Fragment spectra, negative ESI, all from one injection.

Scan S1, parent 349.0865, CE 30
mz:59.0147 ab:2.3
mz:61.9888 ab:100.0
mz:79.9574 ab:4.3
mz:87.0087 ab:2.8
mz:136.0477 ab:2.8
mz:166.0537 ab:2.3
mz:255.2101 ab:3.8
Ranked ion formulas (unconfirmed): C16H17N2O5S- 0.47; C12H17N2O10- 0.15. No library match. The spectrum may be mixed. tR 1.1 min.

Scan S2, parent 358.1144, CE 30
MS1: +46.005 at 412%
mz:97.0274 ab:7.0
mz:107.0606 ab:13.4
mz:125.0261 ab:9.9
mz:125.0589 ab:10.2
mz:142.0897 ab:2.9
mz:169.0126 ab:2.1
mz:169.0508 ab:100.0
No confident formula. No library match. tR 1.1 min.

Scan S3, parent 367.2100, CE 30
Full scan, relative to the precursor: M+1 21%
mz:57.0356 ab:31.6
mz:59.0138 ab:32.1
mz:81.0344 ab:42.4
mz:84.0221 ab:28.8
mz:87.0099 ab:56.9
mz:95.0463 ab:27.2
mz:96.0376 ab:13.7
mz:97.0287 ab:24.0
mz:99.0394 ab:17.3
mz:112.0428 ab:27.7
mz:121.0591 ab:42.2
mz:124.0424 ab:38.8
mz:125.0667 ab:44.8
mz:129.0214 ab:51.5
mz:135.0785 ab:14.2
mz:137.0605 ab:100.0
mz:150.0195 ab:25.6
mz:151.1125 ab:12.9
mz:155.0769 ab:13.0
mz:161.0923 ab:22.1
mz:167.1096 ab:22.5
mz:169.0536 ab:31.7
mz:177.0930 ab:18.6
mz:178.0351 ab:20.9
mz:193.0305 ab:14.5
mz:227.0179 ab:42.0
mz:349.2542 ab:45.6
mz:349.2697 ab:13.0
Composition C20H31O6-; not identified further. A better scan would help confirm this. Some main peaks are unassigned, so the spectrum may be mixed. tR 1.1 min.

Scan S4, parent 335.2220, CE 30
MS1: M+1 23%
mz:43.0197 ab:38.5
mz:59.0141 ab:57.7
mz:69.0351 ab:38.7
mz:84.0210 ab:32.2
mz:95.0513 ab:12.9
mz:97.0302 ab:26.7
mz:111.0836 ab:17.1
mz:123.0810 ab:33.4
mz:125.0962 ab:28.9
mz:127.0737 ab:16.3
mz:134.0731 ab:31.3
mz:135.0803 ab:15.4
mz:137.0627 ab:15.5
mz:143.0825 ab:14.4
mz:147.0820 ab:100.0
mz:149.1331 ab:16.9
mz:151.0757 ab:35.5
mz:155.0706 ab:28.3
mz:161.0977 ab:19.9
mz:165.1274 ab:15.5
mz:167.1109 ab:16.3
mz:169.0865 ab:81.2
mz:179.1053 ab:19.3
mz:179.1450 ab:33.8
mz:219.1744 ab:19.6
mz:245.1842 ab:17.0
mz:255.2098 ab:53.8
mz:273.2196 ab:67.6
A weak lead: FA 20:4;O2, C20H32O4, [M-H]-. Estimated probability 0.53. tR 1.1 min.
Fragment ions: 43.0197 C2H3O- | 59.0141 C2H3O2- | 69.0351 C4H5O- | 95.0513 C6H7O- | 97.0302 C5H5O2- | 123.0810 C8H11O- | 125.0962 C8H13O- | 135.0803 C9H11O- | 147.0820 C10H11O- | 149.1331 C11H17- | 151.0757 C9H11O2- | 155.0706 C8H11O3- | 161.0977 C11H13O- | 165.1274 C11H17O- | 169.0865 C9H13O3- | 179.1450 C12H19O- | 219.1744 C15H23O- | 255.2098 C19H27- (CH4O4 lost)

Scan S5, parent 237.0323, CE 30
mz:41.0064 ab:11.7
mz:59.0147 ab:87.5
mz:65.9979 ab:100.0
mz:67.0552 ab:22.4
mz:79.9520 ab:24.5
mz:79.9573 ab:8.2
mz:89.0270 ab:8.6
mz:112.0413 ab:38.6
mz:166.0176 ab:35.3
Ranked ion formulas (unconfirmed): C10H9N2O3S- 0.59. If right, neutral C10H10N2O3S, [M-H]-. Assuming C10H9N2O3S-: fragment formulas: 112.0413 C5H6NO2-, 65.9979 C3NO-, 59.0147 C2H3O2-. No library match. The spectrum may be mixed. tR 1.1 min.

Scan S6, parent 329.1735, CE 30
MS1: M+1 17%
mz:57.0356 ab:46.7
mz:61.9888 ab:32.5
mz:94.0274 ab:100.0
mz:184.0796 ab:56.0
Tentative composition C20H25O4-. A better scan would help confirm this. Estimated probability 0.77. tR 1.1 min.
Fragment ions: 57.0356 C3H5O-

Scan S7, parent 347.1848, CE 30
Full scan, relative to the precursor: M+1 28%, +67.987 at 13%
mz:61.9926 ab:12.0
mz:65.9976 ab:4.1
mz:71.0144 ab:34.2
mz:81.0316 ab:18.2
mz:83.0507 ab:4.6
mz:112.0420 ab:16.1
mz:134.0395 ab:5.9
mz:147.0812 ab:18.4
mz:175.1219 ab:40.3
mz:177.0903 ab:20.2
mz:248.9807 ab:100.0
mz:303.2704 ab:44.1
Tentative composition C20H27O5-. Some main peaks are unassigned, so the spectrum may be mixed. tR 1.1 min.

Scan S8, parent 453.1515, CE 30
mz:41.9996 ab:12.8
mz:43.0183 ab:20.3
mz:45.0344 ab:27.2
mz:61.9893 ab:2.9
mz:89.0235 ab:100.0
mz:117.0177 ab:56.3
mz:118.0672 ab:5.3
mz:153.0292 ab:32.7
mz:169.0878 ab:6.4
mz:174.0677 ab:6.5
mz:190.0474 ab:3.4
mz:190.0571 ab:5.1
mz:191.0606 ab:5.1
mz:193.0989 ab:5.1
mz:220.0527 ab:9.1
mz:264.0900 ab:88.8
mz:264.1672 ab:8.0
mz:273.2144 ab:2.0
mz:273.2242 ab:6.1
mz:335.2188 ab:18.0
By mass alone: 118.0672 C8H8N-, 89.0235 C3H5O3-, 45.0344 C2H5O-, 43.0183 C2H3O-. Often a marker: 89.0235 (lactate); isomers are possible. No confident formula. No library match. The spectrum may be mixed. tR 1.1 min.

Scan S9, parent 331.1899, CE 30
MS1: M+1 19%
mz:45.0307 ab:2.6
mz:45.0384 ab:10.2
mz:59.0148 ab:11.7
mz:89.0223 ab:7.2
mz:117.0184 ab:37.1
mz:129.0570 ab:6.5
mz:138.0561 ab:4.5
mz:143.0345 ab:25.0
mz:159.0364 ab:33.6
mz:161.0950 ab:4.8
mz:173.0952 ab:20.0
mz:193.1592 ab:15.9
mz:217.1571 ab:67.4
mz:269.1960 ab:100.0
Tentative composition C20H27O4-. A better scan would help confirm this. Some main peaks are unassigned, so the spectrum may be mixed. tR 1.1 min.

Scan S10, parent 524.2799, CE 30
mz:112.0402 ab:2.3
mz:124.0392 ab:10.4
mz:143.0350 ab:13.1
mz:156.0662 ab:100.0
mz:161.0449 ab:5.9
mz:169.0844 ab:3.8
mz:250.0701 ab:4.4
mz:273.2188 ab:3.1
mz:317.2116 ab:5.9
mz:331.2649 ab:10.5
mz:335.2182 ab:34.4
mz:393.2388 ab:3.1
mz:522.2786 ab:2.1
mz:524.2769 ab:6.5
Ranked ion formulas (unconfirmed): C26H42N3O6S- 0.10. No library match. The spectrum may be mixed. tR 1.1 min.

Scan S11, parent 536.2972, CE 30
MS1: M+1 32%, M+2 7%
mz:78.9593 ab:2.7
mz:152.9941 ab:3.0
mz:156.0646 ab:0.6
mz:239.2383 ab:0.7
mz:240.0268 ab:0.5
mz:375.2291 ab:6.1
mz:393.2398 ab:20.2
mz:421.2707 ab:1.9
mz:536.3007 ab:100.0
Ion C25H47NO9P-, likely [M-H]- of C25H48NO9P; structure open. Estimated probability 0.85. tR 1.1 min.
Fragment ions: 78.9593 O3P- | 375.2291 C19H36O5P- | 393.2398 C19H38O6P- | 421.2707 C21H42O6P- | 536.3007 C25H47NO9P- precursor

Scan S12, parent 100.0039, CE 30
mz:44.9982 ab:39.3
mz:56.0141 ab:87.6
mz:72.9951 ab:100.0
Ion C3H2NO3-, likely [M-H]- of C3H3NO3; structure open. Estimated probability 0.77. The spectrum may be mixed. tR 1.1 min.
Possible structures for C3H3NO3 [M-H]- (probability): 2-imino-3-oxopropanoic acid, N=C(C=O)C(=O)O, p=0.11 | 3-oxoaziridine-2-carboxylic acid, O=C(O)C1NC1=O, p=0.09 | 2-cyano-2-hydroxyacetic acid, N#CC(O)C(=O)O (in silico), p=0.07 | something else, p=0.73
Fragment ions: 44.9982 CHO2- (C2HNO lost) | 56.0141 C2H2NO- (CO2 lost)

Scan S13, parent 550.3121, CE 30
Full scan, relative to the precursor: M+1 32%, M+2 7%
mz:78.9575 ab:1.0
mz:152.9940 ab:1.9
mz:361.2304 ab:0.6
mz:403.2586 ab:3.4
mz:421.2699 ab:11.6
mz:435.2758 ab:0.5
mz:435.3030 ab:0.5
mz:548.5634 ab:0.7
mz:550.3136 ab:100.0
A weak lead: PS O-20:1, C26H50NO9P, [M-H]-. Estimated probability 0.50. tR 1.1 min.
Fragment ions: 421.2699 C21H42O6P- | 435.2758 C25H39O6- | 550.3136 C26H49NO9P- precursor

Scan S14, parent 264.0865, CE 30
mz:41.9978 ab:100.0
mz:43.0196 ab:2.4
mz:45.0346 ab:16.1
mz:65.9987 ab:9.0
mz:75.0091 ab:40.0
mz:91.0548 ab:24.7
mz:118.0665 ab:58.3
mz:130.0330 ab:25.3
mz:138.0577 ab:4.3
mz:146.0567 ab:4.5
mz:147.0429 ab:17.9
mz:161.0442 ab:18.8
Tentatively 2-[(2-ethoxy-2-oxoacetyl)amino]-3-phenylpropanoic acid, CCOC(=O)C(=O)NC(Cc1ccccc1)C(=O)O (C13H15NO5, [M-H]-). Estimated probability 0.59. tR 1.2 min.
Possible structures for C13H15NO5 [M-H]- (probability): 2-[(2-ethoxy-2-oxoacetyl)amino]-3-phenylpropanoic acid, CCOC(=O)C(=O)NC(Cc1ccccc1)C(=O)O, p=0.59 | CCOC(=O)C(Cc1ccccc1)NC(=O)C(=O)O (in silico), p=0.03 | something else, p=0.38
Fragment ions: 41.9978 CNO- | 45.0346 C2H5O- | 65.9987 C3NO- | 75.0091 C2H3O3- | 91.0548 C7H7- | 118.0665 C8H8N- | 161.0442 C6H9O5-

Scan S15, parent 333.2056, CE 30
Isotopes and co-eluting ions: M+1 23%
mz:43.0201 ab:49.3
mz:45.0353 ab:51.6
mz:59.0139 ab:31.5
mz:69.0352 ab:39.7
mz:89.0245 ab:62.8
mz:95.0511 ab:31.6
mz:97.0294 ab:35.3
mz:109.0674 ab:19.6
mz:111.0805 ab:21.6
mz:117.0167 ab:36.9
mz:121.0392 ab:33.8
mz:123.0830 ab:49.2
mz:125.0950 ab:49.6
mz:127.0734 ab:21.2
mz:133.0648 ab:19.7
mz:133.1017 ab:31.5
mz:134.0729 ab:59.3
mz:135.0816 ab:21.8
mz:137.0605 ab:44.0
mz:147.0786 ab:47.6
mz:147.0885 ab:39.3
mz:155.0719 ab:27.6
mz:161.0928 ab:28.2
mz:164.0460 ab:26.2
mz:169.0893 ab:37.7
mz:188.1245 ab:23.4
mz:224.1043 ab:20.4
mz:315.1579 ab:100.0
Tentative composition C20H29O4-. Estimated probability 0.83. tR 1.2 min.
Fragment ions: 43.0201 C2H3O- | 45.0353 C2H5O- | 59.0139 C2H3O2- | 69.0352 C4H5O- | 89.0245 C3H5O3- | 95.0511 C6H7O- | 97.0294 C5H5O2- | 111.0805 C7H11O- | 123.0830 C8H11O- | 133.0648 C9H9O- | 133.1017 C10H13- | 135.0816 C9H11O- | 137.0605 C8H9O2- | 155.0719 C8H11O3-

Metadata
Mass spectrometer: ABI Sciex 6600 TripleTOF
Run type: pooled QC
Method: HILIC, negative mode
Run details: sample source: holobiont; chromatography: HILIC; ACQUITY UPLC BEH Amide (100 x 2.1mm,1.7um); material: Holobiont
Data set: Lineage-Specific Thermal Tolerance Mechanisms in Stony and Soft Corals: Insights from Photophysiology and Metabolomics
